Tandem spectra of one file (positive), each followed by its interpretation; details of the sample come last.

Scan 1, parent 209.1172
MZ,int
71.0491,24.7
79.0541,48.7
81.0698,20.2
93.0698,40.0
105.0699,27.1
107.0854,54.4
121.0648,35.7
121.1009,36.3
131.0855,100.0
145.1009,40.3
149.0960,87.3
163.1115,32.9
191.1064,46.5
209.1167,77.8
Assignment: [M+H-H2O]+ of C12H18O4; a weak lead is 12-hydroxyjasmonic acid, O=C(O)CC1CCC(=O)C1CC=CCCO or something close to it. tR 4.3 min.
Candidates for C12H18O4 [M+H-H2O]+, with the chance of each: 12-hydroxyjasmonic acid, O=C(O)CC1CCC(=O)C1CC=CCCO, p=0.23 | 4'-hydroxyjasmonic acid, CC(O)C=CCC1C(=O)CCC1CC(=O)O, p=0.06 | something else, p=0.71
Annotated peaks: 209.1167: C12H17O3+ precursor | 191.1064: C12H15O2+ | 163.1115: C11H15O+ | 149.0960: C10H13O+ | 145.1009: C11H13+ | 131.0855: C10H11+ | 121.1009: C9H13+ | 121.0648: C8H9O+ | 107.0854: C8H11+ | 105.0699: C8H9+ | 93.0698: C7H9+ | 81.0698: C6H9+ | 79.0541: C6H7+ | 71.0491: C4H7O+

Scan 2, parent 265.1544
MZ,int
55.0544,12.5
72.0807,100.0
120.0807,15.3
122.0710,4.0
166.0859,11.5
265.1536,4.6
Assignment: [M+H]+ of C14H20N2O3; probably Valylphenylalanine, CC(C)C(N)C(=O)NC(Cc1ccccc1)C(=O)O or a near isomer. tR 4.2 min.
Candidates for C14H20N2O3 [M+H]+, with the chance of each: Valylphenylalanine, CC(C)C(N)C(=O)NC(Cc1ccccc1)C(=O)O, p=0.77 | something else, p=0.23
Annotated peaks: 265.1536: C14H21N2O3+ precursor | 166.0859: C9H12NO2+ | 120.0807: C8H10N+ | 72.0807: C4H10N+ | 55.0544: C4H7+

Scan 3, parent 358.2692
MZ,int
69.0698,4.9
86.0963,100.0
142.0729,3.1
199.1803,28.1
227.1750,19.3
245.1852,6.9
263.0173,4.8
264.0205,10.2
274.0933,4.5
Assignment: Ion C18H36N3O4+, likely [M+H]+ of C18H35N3O4; structure open. tR 4.5 min.
Candidates for C18H35N3O4 [M+H]+, with the chance of each: Ile-Ile-Ile, CCC(C)C(N)C(=O)NC(C(=O)NC(C(=O)O)C(C)CC)C(C)CC, p=0.09 | Leu-leu-leu, CC(C)CC(N)C(=O)NC(CC(C)C)C(=O)NC(CC(C)C)C(=O)O, p=0.08 | Ile-Leu-Ile, CCC(C)C(N)C(=O)NC(CC(C)C)C(=O)NC(C(=O)O)C(C)CC, p=0.04 | Ile-Ile-Leu, CCC(C)C(N)C(=O)NC(C(=O)NC(CC(C)C)C(=O)O)C(C)CC, p=0.03 | something else, p=0.76
Annotated peaks: 245.1852: C12H25N2O3+ | 227.1750: C12H23N2O2+ | 199.1803: C11H23N2O+ | 86.0963: C5H12N+ | 69.0698: C5H9+

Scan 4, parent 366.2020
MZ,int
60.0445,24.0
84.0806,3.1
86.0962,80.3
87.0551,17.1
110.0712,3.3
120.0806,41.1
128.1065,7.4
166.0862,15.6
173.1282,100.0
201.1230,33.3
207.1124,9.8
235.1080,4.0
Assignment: [M+H]+ of C18H27N3O5; a weak lead is Ser-Leu-Phe, CC(C)CC(NC(=O)C(N)CO)C(=O)NC(Cc1ccccc1)C(=O)O or something close to it. tR 4.3 min.
Candidates for C18H27N3O5 [M+H]+, with the chance of each: Ser-Leu-Phe, CC(C)CC(NC(=O)C(N)CO)C(=O)NC(Cc1ccccc1)C(=O)O, p=0.26 | Ser-Ile-Phe, CCC(C)C(NC(=O)C(N)CO)C(=O)NC(Cc1ccccc1)C(=O)O, p=0.07 | something else, p=0.67
Annotated peaks: 207.1124: C11H15N2O2+ | 201.1230: C9H17N2O3+ | 173.1282: C8H17N2O2+ | 166.0862: C9H12NO2+ | 128.1065: C7H14NO+ | 120.0806: C8H10N+ | 87.0551: C3H7N2O+ | 86.0962: C5H12N+ | 60.0445: C2H6NO+

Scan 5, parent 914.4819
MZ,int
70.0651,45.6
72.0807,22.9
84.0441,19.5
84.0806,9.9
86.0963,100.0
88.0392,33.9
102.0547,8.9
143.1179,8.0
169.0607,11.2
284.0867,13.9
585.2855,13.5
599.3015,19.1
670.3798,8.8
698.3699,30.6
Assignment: Best ion formula, uncertain: C40H68N9O15+. tR 4.4 min.
Annotated peaks: 284.0867: C11H14N3O6+ | 169.0607: C7H9N2O3+ | 143.1179: C7H15N2O+ | 102.0547: C4H8NO2+ | 88.0392: C3H6NO2+ | 86.0963: C5H12N+ | 84.0806: C5H10N+ | 84.0441: C4H6NO+ | 72.0807: C4H10N+ | 70.0651: C4H8N+

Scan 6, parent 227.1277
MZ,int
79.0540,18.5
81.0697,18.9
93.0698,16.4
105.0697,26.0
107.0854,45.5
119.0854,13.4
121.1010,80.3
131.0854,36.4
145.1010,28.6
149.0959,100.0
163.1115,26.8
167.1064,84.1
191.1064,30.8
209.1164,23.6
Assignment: Precursor loses H2O to 209.1164, 2 H2O to 191.1064, C2H4O2 to 167.1064, CH2O2 + H2O to 163.1115. Low-mass fragments fit 163.1115 C11H15O+, 149.0959 C10H13O+, 121.1010 C9H13+, 119.0854 C9H11+, 107.0854 C8H11+, 105.0697 C8H9+, 93.0698 C7H9+, 81.0697 C6H9+, 79.0540 C6H7+. tR 4.2 min.

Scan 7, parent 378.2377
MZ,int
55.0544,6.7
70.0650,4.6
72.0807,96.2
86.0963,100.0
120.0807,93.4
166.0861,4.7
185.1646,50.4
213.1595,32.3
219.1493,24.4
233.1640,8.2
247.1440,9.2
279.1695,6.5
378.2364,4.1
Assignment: [M+H]+ of C20H31N3O4; a weak lead is Val-Ile-Phe, CCC(C)C(NC(=O)C(N)C(C)C)C(=O)NC(Cc1ccccc1)C(=O)O or something close to it. Class: Polypeptides. tR 4.4 min.
Candidates for C20H31N3O4 [M+H]+, with the chance of each: Val-Leu-Phe, CC(C)CC(NC(=O)C(N)C(C)C)C(=O)NC(Cc1ccccc1)C(=O)O, p=0.19 | Val-Ile-Phe, CCC(C)C(NC(=O)C(N)C(C)C)C(=O)NC(Cc1ccccc1)C(=O)O, p=0.08 | something else, p=0.73
Annotated peaks: 378.2364: C20H32N3O4+ precursor | 279.1695: C15H23N2O3+ | 247.1440: C14H19N2O2+ | 233.1640: C14H21N2O+ | 219.1493: C13H19N2O+ | 213.1595: C11H21N2O2+ | 185.1646: C10H21N2O+ | 166.0861: C9H12NO2+ | 120.0807: C8H10N+ | 86.0963: C5H12N+ | 72.0807: C4H10N+ | 70.0650: C4H8N+ | 55.0544: C4H7+

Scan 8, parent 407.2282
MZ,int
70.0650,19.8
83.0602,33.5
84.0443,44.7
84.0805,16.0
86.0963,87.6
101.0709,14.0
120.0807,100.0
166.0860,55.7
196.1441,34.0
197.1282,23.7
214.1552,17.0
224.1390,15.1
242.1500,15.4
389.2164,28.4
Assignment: [M+H]+ of C20H30N4O5; a weak lead is Gln-Leu-Phe, CC(C)CC(NC(=O)C(N)CCC(N)=O)C(=O)NC(Cc1ccccc1)C(=O)O or something close to it. tR 4.3 min.
Candidates for C20H30N4O5 [M+H]+, with the chance of each: Gln-Leu-Phe, CC(C)CC(NC(=O)C(N)CCC(N)=O)C(=O)NC(Cc1ccccc1)C(=O)O, p=0.22 | Gln-Ile-Phe, CCC(C)C(NC(=O)C(N)CCC(N)=O)C(=O)NC(Cc1ccccc1)C(=O)O, p=0.07 | something else, p=0.71
Annotated peaks: 389.2164: C20H29N4O4+ | 242.1500: C11H20N3O3+ | 224.1390: C11H18N3O2+ | 214.1552: C10H20N3O2+ | 197.1282: C10H17N2O2+ | 196.1441: C10H18N3O+ | 166.0860: C9H12NO2+ | 120.0807: C8H10N+ | 101.0709: C4H9N2O+ | 86.0963: C5H12N+ | 84.0805: C5H10N+ | 84.0443: C4H6NO+ | 83.0602: C4H7N2+ | 70.0650: C4H8N+

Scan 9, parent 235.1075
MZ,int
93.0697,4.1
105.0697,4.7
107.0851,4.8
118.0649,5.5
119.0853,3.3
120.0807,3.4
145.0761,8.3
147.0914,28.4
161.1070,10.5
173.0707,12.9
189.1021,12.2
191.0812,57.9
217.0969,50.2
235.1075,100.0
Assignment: [M+H]+ of C12H14N2O3; best candidate, uncertain: 4-(2-hydroxyethyl)-6,7-dimethyl-1H-quinoxaline-2,3-dione, Cc1cc2[nH]c(=O)c(=O)n(CCO)c2cc1C. tR 4.5 min.
Candidates for C12H14N2O3 [M+H]+, with the chance of each: 4-(2-hydroxyethyl)-6,7-dimethyl-1H-quinoxaline-2,3-dione, Cc1cc2[nH]c(=O)c(=O)n(CCO)c2cc1C, p=0.57 | something else, p=0.43
Annotated peaks: 235.1075: C12H15N2O3+ precursor | 217.0969: C12H13N2O2+ | 191.0812: C10H11N2O2+ | 189.1021: C11H13N2O+ | 173.0707: C10H9N2O+ | 161.1070: C10H13N2+ | 147.0914: C9H11N2+ | 145.0761: C9H9N2+ | 120.0807: C8H10N+ | 119.0853: C9H11+ | 118.0649: C8H8N+ | 107.0851: C8H11+ | 105.0697: C8H9+ | 93.0697: C7H9+

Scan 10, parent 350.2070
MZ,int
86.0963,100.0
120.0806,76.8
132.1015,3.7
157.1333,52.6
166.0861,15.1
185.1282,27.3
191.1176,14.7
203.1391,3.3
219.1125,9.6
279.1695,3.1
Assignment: [M+H]+ of C18H27N3O4; a weak lead is Ala-Phe-Ile, CCC(C)C(NC(=O)C(Cc1ccccc1)NC(=O)C(C)N)C(=O)O or something close to it. tR 4.3 min.
Candidates for C18H27N3O4 [M+H]+, with the chance of each: Ala-Phe-Leu, CC(C)CC(NC(=O)C(Cc1ccccc1)NC(=O)C(C)N)C(=O)O, p=0.16 | Ala-Phe-Ile, CCC(C)C(NC(=O)C(Cc1ccccc1)NC(=O)C(C)N)C(=O)O, p=0.12 | something else, p=0.72
Annotated peaks: 219.1125: C12H15N2O2+ | 191.1176: C11H15N2O+ | 185.1282: C9H17N2O2+ | 166.0861: C9H12NO2+ | 157.1333: C8H17N2O+ | 120.0806: C8H10N+ | 86.0963: C5H12N+

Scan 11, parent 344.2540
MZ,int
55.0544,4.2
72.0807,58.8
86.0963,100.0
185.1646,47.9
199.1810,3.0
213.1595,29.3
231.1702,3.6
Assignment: [M+H]+ of C17H33N3O4; a weak lead is Val-Leu-Ile, CCC(C)C(NC(=O)C(CC(C)C)NC(=O)C(N)C(C)C)C(=O)O or something close to it. tR 4.4 min.
Candidates for C17H33N3O4 [M+H]+, with the chance of each: Val-Ile-Ile, CCC(C)C(NC(=O)C(NC(=O)C(N)C(C)C)C(C)CC)C(=O)O, p=0.06 | Val-Ile-Leu, CCC(C)C(NC(=O)C(N)C(C)C)C(=O)NC(CC(C)C)C(=O)O, p=0.04 | Val-Leu-Ile, CCC(C)C(NC(=O)C(CC(C)C)NC(=O)C(N)C(C)C)C(=O)O, p=0.03 | something else, p=0.87
Annotated peaks: 213.1595: C11H21N2O2+ | 185.1646: C10H21N2O+ | 86.0963: C5H12N+ | 72.0807: C4H10N+ | 55.0544: C4H7+

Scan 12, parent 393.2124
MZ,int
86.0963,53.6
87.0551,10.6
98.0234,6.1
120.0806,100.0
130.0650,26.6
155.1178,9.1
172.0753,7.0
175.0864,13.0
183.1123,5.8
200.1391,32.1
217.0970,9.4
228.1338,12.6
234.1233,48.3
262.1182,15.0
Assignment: [M+H]+ of C19H28N4O5; a weak lead is Asn-Ile-Phe, CCC(C)C(NC(=O)C(N)CC(N)=O)C(=O)NC(Cc1ccccc1)C(=O)O or something close to it. Class: Polypeptides. tR 4.3 min.
Annotated peaks: 262.1182: C13H16N3O3+ | 234.1233: C12H16N3O2+ | 228.1338: C10H18N3O3+ | 217.0970: C12H13N2O2+ | 200.1391: C9H18N3O2+ | 183.1123: C9H15N2O2+ | 175.0864: C10H11N2O+ | 172.0753: C11H10NO+ | 155.1178: C8H15N2O+ | 130.0650: C9H8N+ | 120.0806: C8H10N+ | 98.0234: C4H4NO2+ | 87.0551: C3H7N2O+ | 86.0963: C5H12N+

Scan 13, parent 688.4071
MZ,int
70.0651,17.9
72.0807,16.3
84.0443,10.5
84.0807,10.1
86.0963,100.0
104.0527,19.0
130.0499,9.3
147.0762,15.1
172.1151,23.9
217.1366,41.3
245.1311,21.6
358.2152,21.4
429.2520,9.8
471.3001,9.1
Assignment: Low-mass fragments fit 147.0762 C5H11N2O3+, 130.0499 C5H8NO3+, 86.0963 C5H12N+, 84.0807 C5H10N+, 84.0443 C4H6NO+, 72.0807 C4H10N+, 70.0651 C4H8N+. Often a marker: 86.0963 (leucine or isoleucine immonium), 70.0651 (proline immonium); isomers are possible. tR 4.3 min.

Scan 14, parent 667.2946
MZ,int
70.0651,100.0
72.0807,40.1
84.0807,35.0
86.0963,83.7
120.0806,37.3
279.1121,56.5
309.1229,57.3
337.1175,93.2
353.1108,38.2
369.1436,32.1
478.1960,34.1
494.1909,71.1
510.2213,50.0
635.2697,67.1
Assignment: Best ion formula, uncertain: C34H43N4O10+. tR 4.4 min.
Annotated peaks: 635.2697: C33H39N4O9+ | 510.2213: C27H32N3O7+ | 494.1909: C26H28N3O7+ | 478.1960: C26H28N3O6+ | 369.1436: C20H21N2O5+ | 353.1108: C16H19NO8+• | 337.1175: C19H17N2O4+ | 309.1229: C18H17N2O3+ | 279.1121: C17H15N2O2+ | 120.0806: C8H10N+ | 86.0963: C5H12N+ | 84.0807: C5H10N+ | 72.0807: C4H10N+ | 70.0651: C4H8N+

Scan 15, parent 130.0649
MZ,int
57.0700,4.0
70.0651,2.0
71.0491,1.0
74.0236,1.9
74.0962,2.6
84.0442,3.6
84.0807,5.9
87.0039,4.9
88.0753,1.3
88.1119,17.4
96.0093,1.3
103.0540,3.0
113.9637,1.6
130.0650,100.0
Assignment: Composition C9H8N+; not identified further. This scan alone may not settle the call. tR 4.5 min.

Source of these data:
Organism: Mus musculus
Mass spectrometer: Q Exactive
Material: feces
Genotype: heterozygous Baat knockout
Extract: 70% methanol
Title: BAAT knockout mouse metabolome
Repository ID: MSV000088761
